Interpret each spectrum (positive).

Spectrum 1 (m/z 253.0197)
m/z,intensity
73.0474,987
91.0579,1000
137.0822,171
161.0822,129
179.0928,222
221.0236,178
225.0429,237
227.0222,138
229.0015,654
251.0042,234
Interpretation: Reads as iron adduct ion (FeC7H17O4S+). (p = 0.92). Retention time: 885 s.

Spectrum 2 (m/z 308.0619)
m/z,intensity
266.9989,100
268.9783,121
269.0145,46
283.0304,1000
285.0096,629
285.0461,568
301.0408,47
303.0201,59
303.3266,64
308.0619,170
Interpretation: Reads as metal adduct ion. (p = 0.62). Retention time: 887 s.

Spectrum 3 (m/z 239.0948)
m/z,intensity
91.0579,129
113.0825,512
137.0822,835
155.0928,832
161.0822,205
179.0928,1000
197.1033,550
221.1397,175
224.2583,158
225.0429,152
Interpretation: Low-mass fragments fit 161.0822 C8H9N4+, 155.0928 C6H11N4O+, 137.0822 C6H9N4+, 113.0825 C4H9N4+. No formula scored well. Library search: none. Retention time: 885 s.

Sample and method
Mass spectrometer: Q Exactive HF
Study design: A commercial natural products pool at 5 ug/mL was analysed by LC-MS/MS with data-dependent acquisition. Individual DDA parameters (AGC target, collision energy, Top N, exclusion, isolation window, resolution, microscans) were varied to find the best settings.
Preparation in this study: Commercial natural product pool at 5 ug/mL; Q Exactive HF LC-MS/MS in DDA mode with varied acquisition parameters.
Method: DDA, MS2 resolution 120K
Material: commercial natural products pool
Dose: 5 ug/mL
Dataset: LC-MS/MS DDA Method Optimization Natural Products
Keywords: Natural compounds, Parameters, DDA
